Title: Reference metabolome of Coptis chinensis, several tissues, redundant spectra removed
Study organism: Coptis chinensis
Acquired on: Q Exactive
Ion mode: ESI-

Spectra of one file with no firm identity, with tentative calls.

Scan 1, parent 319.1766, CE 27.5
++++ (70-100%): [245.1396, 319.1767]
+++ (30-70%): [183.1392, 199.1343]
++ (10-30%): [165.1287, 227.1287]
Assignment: Tentative composition C15H27O7-.
Peaks:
165.1287 C11H17O-
183.1392 C11H19O2-
199.1343 C11H19O3-
227.1287 C12H19O4- (loss of C3H8O3)
245.1396 C12H21O5- (loss of C3H6O2)
319.1767 C15H27O7- (precursor)

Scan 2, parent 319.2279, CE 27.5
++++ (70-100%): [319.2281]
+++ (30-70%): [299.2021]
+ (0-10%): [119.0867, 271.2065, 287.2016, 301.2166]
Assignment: The ion is C20H31O3-.

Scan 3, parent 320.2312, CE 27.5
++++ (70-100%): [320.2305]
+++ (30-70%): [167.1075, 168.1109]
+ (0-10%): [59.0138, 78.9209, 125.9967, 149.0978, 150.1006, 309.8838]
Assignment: Fragments with one fitting formula: 59.0138 C2H3O2-.

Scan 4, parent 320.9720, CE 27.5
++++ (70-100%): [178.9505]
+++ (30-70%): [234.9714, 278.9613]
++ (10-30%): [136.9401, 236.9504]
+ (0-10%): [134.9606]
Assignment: Reads as inorganic or metal-containing ion.

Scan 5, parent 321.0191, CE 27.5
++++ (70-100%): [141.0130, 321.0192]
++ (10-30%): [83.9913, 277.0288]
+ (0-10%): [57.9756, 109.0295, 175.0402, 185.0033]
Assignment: Ranked ion formulas (unconfirmed): C13H9N2O6S-, score 0.67. If right, neutral C13H10N2O6S, [M-H]-. Under C13H9N2O6S-: peaks explained: 277.0288 C12H9N2O4S-, 185.0033 C6H5N2O3S-, 175.0402 C10H7O3-, 141.0130 C5H5N2OS-, 109.0295 C6H5O2-, 83.9913 C3H2NS-, 57.9756 CNS-. Mass differences fit CO2 to 277.0288.

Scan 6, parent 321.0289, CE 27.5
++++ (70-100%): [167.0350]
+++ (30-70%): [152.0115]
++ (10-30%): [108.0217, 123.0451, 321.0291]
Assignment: Ranked ion formulas (unconfirmed): C11H13O9S-, score 0.85. If right, neutral C11H14O9S, [M-H]-. Under C11H13O9S-: fragment formulas: 167.0350 C8H7O4-, 123.0451 C7H7O2-.

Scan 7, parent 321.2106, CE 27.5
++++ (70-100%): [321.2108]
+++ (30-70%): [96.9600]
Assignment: Tentative composition C16H33O4S-.
Peaks:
96.9600 HO4S-
321.2108 C16H33O4S- (precursor)

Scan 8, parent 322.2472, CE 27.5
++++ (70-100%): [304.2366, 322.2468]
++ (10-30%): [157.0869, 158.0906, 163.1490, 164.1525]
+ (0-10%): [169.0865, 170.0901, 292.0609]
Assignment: Mass differences fit H2O to 304.2366.

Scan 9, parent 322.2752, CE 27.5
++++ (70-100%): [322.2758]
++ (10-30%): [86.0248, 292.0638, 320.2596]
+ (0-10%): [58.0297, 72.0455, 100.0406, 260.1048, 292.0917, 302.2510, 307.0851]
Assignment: The ion is C20H36NO2-.

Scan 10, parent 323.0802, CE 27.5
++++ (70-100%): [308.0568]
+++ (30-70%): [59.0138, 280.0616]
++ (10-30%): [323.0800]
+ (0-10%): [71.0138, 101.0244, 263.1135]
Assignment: Ranked ion formulas (unconfirmed): C12H19O8S-, score 0.18; C14H16N2O5P-, score 0.08. Fragments with one fitting formula: 101.0244 C4H5O3-, 71.0138 C3H3O2-, 59.0138 C2H3O2-.

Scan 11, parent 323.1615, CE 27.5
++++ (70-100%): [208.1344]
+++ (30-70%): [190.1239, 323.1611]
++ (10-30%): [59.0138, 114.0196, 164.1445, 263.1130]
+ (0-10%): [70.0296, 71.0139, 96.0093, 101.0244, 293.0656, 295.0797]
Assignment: C16H23N2O5-; most likely C16H24N2O5 as [M-H]-. No structure assigned.
Peaks:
59.0138 C2H3O2-
70.0296 C3H4NO-
71.0139 C3H3O2-
96.0093 C4H2NO2-
101.0244 C4H5O3-
114.0196 C4H4NO3-
164.1445 C11H18N-
190.1239 C12H16NO-
208.1344 C12H18NO2-
323.1611 C16H23N2O5- (precursor)

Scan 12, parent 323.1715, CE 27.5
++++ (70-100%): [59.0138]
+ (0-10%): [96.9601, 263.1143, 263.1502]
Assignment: C14H27O8-; most likely C12H24O6 as [M+CH3COO]-. No structure assigned.
Peaks:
59.0138 C2H3O2-
263.1143 C11H19O7- (loss of C3H8O)
263.1502 C12H23O6- (loss of C2H4O2)

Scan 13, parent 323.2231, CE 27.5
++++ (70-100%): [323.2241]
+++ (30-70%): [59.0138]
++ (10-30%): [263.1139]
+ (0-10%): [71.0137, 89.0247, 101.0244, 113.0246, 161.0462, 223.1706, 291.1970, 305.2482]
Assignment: C19H31O4-; most likely C19H32O4 as [M-H]-. No structure assigned.
Peaks:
59.0138 C2H3O2-
71.0137 C3H3O2-
89.0247 C3H5O3-
101.0244 C4H5O3-
113.0246 C5H5O3-
223.1706 C14H23O2-
291.1970 C18H27O3- (loss of CH4O)
323.2241 C19H31O4- (precursor)

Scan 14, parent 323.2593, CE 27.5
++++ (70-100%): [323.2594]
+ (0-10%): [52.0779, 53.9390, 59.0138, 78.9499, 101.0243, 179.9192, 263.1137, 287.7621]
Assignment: Fragments with one fitting formula: 101.0243 C4H5O3-, 59.0138 C2H3O2-.

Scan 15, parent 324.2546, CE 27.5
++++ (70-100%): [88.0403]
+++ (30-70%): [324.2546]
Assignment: Tentatively the lipid FA 16:1 amide of alanine (C19H35NO3, [M-H]-).
Peaks:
88.0403 C3H6NO2-
324.2546 C19H34NO3- (precursor)

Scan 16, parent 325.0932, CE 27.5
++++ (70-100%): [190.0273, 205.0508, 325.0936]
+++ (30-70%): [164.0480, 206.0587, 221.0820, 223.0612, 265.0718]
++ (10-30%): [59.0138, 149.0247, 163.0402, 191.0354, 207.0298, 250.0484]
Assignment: Tentative composition C15H17O8-. This spectrum alone may not be enough to confirm it.
Peaks:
59.0138 C2H3O2-
149.0247 C8H5O3-
163.0402 C9H7O3-
164.0480 C9H8O3-•
190.0273 C10H6O4-•
191.0354 C10H7O4-
205.0508 C11H9O4-
206.0587 C11H10O4-•
207.0298 C10H7O5-
221.0820 C12H13O4-
223.0612 C11H11O5-
250.0484 C12H10O6-•
265.0718 C13H13O6- (loss of C2H4O2)
325.0936 C15H17O8- (precursor)

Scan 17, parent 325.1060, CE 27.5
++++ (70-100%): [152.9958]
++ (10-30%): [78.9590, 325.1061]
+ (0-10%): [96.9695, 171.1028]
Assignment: C12H22O8P-; most likely C12H23O8P as [M-H]-. No structure assigned.
Peaks:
78.9590 O3P-
96.9695 H2O4P-
152.9958 C3H6O5P-
171.1028 C9H15O3-
325.1061 C12H22O8P- (precursor)

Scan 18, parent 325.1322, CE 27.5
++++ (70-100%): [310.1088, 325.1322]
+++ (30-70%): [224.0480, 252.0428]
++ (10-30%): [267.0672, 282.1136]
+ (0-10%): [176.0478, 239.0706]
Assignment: Ranked ion formulas (unconfirmed): C15H22N2O4P-, score 0.42.

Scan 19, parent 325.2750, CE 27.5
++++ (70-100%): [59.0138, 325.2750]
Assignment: Tentatively the lipid FA 20:1;O (C20H38O3, [M-H]-).
Peaks:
59.0138 C2H3O2-
325.2750 C20H37O3- (precursor)

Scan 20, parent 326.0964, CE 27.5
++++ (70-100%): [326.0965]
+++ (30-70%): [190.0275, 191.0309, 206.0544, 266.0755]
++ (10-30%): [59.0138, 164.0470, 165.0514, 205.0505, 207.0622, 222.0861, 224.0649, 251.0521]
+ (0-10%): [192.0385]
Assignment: Mass differences fit C2H4O2 to 266.0755. Fragments with one fitting formula: 59.0138 C2H3O2-.

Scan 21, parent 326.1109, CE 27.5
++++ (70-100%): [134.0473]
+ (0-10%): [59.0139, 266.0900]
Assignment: [M+CH3COO]- of C10H13N5O4, probably Adenosine, Nc1ncnc2c1ncn2C1OC(CO)C(O)C1O. Class: Purine nucleosides.
Structure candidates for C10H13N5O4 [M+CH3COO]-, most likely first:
Adenosine, Nc1ncnc2c1ncn2C1OC(CO)C(O)C1O 0.72
other 0.28
Peaks:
59.0139 C2H3O2-
134.0473 C5H4N5- deprotonated adenine
266.0900 C10H12N5O4- (loss of C2H4O2)

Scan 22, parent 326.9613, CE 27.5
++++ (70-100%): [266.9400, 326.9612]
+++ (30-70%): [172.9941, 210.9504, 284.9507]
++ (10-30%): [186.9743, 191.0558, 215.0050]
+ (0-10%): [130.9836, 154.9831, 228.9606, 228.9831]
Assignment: Ranked ion formulas (unconfirmed): C9H9Cl2N2O5S-, score 0.11. Mass differences fit C2H2O to 284.9507, C2H4O2 to 266.9400.

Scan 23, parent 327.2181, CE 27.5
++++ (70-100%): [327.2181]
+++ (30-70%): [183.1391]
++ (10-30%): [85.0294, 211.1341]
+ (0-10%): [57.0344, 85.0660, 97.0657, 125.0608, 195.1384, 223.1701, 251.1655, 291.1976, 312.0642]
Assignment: C18H31O5-; most likely C18H32O5 as [M-H]-. No structure assigned. Class: Fatty Acyls.
Peaks:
57.0344 C3H5O-
85.0294 C4H5O2-
85.0660 C5H9O-
97.0657 C6H9O-
125.0608 C7H9O2-
183.1391 C11H19O2-
195.1384 C12H19O2-
211.1341 C12H19O3-
223.1701 C14H23O2-
251.1655 C15H23O3- (loss of C3H8O2)
291.1976 C18H27O3- (loss of 2 H2O)
327.2181 C18H31O5- (precursor)

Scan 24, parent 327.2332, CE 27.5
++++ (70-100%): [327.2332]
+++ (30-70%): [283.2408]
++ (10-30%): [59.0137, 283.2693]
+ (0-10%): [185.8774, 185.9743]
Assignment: Tentative composition C22H31O2-.

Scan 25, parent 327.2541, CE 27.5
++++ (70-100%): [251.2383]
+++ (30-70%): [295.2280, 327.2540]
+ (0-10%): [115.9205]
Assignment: [M-H]- of C19H36O4; probably 18-methoxy-18-oxooctadecanoic acid, COC(=O)CCCCCCCCCCCCCCCCC(=O)O or a near isomer. Class: Fatty Acyls.
Structure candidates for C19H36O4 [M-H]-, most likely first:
18-methoxy-18-oxooctadecanoic acid, COC(=O)CCCCCCCCCCCCCCCCC(=O)O 0.70
other 0.30
Peaks:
251.2383 C17H31O- (loss of C2H4O3)
295.2280 C18H31O3- (loss of CH4O)
327.2540 C19H35O4- (precursor)

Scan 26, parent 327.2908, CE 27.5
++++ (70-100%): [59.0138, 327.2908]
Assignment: Tentative composition C20H39O3-.
Peaks:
59.0138 C2H3O2-
327.2908 C20H39O3- (precursor)

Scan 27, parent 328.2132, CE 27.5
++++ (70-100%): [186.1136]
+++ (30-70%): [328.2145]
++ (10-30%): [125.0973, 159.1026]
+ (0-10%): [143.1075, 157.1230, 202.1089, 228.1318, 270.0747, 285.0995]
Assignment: Tentative composition C17H30NO5-.
Peaks:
125.0973 C8H13O-
143.1075 C8H15O2-
157.1230 C9H17O2-
159.1026 C8H15O3-
186.1136 C9H16NO3-
202.1089 C9H16NO4-
328.2145 C17H30NO5- (precursor)

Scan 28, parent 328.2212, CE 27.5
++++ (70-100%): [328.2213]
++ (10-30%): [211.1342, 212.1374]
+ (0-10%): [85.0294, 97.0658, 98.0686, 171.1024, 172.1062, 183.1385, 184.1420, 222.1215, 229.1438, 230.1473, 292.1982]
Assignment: Fragments with one fitting formula: 97.0658 C6H9O-, 85.0294 C4H5O2-.

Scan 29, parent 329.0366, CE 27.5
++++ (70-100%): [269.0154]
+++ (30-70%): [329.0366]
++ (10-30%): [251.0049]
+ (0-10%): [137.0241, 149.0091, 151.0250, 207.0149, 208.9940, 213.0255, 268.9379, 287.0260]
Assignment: Ranked ion formulas (unconfirmed): C9H13O13-, score 0.90; C10H17O8S2-, score 0.08. Under C9H13O13-: assigned ions: 287.0260 C7H11O12-, 269.0154 C7H9O11-, 251.0049 C7H7O10-, 213.0255 C5H9O9-, 208.9940 C5H5O9-, 207.0149 C6H7O8-, 151.0250 C4H7O6-, 149.0091 C4H5O6-, 137.0241 C7H5O3-. Mass differences fit C2H4O2 to 269.0154.
